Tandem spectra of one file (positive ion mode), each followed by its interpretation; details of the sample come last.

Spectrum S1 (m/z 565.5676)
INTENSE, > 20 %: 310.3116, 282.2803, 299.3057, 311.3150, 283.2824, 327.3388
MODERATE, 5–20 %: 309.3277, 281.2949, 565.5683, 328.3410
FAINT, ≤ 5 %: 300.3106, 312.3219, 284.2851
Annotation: [M+H]+ of C36H72N2O2; probably N-[2-(hexadecanoylamino)ethyl]octadecanamide, CCCCCCCCCCCCCCCCCC(=O)NCCNC(=O)CCCCCCCCCCCCCCC or a near isomer. Retention time: 9.4 min.
Chance of each structure for C36H72N2O2 [M+H]+: N-[2-(hexadecanoylamino)ethyl]octadecanamide, CCCCCCCCCCCCCCCCCC(=O)NCCNC(=O)CCCCCCCCCCCCCCC 0.73 | not listed 0.27
Peaks: 281.2949 C18H37N2+ | 282.2803 C18H36NO+ | 299.3057 C18H39N2O+ | 309.3277 C20H41N2+ | 310.3116 C20H40NO+ | 327.3388 C20H43N2O+ | 565.5683 C36H73N2O2+ precursor

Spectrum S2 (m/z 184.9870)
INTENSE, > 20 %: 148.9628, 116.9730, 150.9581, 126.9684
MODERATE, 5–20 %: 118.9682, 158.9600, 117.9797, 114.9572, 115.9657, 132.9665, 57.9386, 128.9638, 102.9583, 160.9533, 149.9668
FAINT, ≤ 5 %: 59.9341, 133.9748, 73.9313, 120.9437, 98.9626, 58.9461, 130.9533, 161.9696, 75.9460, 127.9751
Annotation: Reads as inorganic or metal-containing ion. Retention time: 11.1 min.

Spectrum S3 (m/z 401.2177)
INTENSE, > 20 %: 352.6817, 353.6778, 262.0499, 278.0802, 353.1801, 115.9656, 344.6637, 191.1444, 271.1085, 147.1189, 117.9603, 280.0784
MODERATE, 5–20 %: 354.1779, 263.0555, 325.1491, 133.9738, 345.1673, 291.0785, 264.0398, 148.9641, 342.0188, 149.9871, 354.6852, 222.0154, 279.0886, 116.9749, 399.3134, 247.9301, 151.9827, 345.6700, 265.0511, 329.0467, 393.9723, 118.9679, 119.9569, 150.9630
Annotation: Reads as metal adduct ion. Retention time: 11.5 min.

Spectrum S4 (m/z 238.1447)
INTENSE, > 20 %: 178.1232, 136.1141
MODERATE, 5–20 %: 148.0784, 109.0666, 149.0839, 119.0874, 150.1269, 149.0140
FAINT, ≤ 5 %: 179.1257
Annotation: Likely formula C13H19NO3 ([M+H]+, ion C13H20NO3+). This scan alone may not settle the call. Retention time: 4.9 min.
Peaks: 150.1269 C10H16N+ (C3H4O3 lost) | 178.1232 C11H16NO+ (C2H4O2 lost)

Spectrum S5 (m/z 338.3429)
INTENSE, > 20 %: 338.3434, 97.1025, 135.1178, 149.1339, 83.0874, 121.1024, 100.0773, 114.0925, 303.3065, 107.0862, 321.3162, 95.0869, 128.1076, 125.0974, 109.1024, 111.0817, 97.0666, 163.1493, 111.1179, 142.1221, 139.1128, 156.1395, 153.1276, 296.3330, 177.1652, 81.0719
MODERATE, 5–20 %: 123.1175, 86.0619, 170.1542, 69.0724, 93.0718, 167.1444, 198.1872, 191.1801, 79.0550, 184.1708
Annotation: The ion is C22H44NO+. This scan alone may not settle the call. Retention time: 9.2 min.

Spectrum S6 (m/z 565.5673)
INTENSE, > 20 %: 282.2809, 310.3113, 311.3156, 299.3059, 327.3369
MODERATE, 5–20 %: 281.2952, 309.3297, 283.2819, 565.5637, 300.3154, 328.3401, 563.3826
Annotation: The ion is C36H73N2O2+. Retention time: 10.0 min.
Peaks: 281.2952 C18H37N2+ | 299.3059 C18H39N2O+ | 310.3113 C20H40NO+ | 327.3369 C20H43N2O+ | 565.5637 C36H73N2O2+ precursor

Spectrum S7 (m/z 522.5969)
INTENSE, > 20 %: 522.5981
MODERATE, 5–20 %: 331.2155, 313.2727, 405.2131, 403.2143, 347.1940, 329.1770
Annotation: Best ion formula, uncertain: C36H76N+. Retention time: 8.0 min.

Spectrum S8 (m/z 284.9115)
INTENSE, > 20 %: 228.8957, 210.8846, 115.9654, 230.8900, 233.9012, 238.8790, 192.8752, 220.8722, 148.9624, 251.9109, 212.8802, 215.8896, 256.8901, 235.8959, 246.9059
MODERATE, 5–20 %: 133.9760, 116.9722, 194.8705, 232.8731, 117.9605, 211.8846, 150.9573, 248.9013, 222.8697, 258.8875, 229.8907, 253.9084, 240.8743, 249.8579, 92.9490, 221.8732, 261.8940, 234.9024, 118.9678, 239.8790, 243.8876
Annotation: Reads as inorganic or metal-containing ion. Retention time: 10.5 min.

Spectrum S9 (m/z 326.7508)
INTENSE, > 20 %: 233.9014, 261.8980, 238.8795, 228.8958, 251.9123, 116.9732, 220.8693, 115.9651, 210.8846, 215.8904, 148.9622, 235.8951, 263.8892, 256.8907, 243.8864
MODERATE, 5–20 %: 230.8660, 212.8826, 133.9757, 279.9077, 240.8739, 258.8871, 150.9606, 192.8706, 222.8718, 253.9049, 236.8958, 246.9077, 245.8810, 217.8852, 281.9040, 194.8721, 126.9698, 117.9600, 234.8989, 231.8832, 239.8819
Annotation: Reads as inorganic or metal-containing ion. Retention time: 11.4 min.

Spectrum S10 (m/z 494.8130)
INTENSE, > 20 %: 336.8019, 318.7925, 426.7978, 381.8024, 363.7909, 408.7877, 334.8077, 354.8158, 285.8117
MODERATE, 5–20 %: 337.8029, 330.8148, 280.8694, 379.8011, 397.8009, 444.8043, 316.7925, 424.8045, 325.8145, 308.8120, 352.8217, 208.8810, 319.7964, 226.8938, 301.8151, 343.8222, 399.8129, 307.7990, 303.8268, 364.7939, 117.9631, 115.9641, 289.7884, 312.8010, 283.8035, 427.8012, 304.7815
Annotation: Reads as inorganic or metal-containing ion. Retention time: 11.1 min.

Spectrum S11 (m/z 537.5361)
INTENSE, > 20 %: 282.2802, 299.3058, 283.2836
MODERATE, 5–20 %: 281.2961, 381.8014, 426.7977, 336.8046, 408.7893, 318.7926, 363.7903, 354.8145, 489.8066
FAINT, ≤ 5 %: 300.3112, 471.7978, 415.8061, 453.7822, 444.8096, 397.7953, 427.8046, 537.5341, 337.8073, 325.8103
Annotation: Tentatively N-[2-(hexadecanoylamino)ethyl]hexadecanamide, CCCCCCCCCCCCCCCC(=O)NCCNC(=O)CCCCCCCCCCCCCCC or a related isomer (C34H68N2O2, [M+H]+). This scan alone may not settle the call. Retention time: 11.4 min.
Chance of each structure for C34H68N2O2 [M+H]+: N-[2-(hexadecanoylamino)ethyl]hexadecanamide, CCCCCCCCCCCCCCCC(=O)NCCNC(=O)CCCCCCCCCCCCCCC 0.68 | not listed 0.32
Peaks: 281.2961 C18H37N2+ | 282.2802 C18H36NO+ | 299.3058 C18H39N2O+ | 537.5341 C34H69N2O2+ precursor

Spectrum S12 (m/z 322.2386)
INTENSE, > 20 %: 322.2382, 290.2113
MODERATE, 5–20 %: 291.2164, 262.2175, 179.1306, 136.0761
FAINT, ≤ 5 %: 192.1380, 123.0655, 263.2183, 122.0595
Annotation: Tentatively methyl 12-(5-hydroxy-6-methyl-2-pyridinyl)dodecanoate, COC(=O)CCCCCCCCCCCc1ccc(O)c(C)n1 or a related isomer (C19H31NO3, [M+H]+). Retention time: 4.8 min.
Chance of each structure for C19H31NO3 [M+H]+: methyl 12-(5-hydroxy-6-methyl-2-pyridinyl)dodecanoate, COC(=O)CCCCCCCCCCCc1ccc(O)c(C)n1 0.27 | not listed 0.73
Peaks: 122.0595 C7H8NO+ | 136.0761 C8H10NO+ (C11H22O2 lost) | 179.1306 C11H17NO+• | 192.1380 C12H18NO+ (C7H14O2 lost) | 262.2175 C17H28NO+ (C2H4O2 lost) | 290.2113 C18H28NO2+ (CH4O lost) | 322.2382 C19H32NO3+ precursor

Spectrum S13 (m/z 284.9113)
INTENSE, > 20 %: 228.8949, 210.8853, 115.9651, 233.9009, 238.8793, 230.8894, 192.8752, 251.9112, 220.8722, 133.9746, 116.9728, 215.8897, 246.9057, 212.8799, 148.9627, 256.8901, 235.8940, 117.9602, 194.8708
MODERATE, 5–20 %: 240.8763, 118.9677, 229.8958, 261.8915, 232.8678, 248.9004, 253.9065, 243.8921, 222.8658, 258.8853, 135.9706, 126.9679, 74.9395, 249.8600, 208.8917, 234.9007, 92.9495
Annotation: Reads as inorganic or metal-containing ion. Retention time: 11.1 min.

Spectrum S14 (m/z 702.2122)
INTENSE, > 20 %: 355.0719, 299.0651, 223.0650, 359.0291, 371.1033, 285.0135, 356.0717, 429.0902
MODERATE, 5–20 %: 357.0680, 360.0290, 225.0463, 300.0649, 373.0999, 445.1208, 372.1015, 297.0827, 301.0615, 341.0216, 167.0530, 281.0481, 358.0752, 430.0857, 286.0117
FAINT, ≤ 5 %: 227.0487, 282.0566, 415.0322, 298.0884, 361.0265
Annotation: Reads as siloxane background ion. Retention time: 9.6 min.

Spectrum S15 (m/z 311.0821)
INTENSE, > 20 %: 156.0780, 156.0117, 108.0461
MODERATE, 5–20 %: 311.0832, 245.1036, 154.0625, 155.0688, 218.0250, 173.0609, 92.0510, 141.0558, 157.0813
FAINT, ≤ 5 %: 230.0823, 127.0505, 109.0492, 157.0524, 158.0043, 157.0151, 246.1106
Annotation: Likely Sulfadimethoxine, COc1cc(NS(=O)(=O)c2ccc(N)cc2)nc(OC)n1 (C12H14N4O4S, [M+H]+). Retention time: 3.9 min.
Chance of each structure for C12H14N4O4S [M+H]+: Sulfadimethoxine, COc1cc(NS(=O)(=O)c2ccc(N)cc2)nc(OC)n1 0.79 | sulphamoprine, COc1cc(OC)nc(NS(=O)(=O)c2ccc(N)cc2)n1 0.09 | Sulfadoxine, COc1ncnc(NS(=O)(=O)c2ccc(N)cc2)c1OC 0.05 | not listed 0.07
Peaks: 154.0625 C8H10O3+• | 156.0117 C6H6NO2S+ (piece *S(=O)(=O)c1ccc(N)cc1) | 245.1036 C12H13N4O2+ (H2O2S lost) | 311.0832 C12H15N4O4S+ precursor

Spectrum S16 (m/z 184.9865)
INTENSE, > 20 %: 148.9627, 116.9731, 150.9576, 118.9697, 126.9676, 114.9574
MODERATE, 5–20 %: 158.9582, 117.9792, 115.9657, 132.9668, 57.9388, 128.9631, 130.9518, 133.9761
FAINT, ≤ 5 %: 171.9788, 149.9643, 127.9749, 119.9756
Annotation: Reads as inorganic or metal-containing ion. Retention time: 10.5 min.

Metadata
Organism or sample type: Mus musculus
Instrument: impact
Sample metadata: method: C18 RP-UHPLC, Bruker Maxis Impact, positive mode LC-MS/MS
Keywords: GNPS, Metabolomics, mus musculus
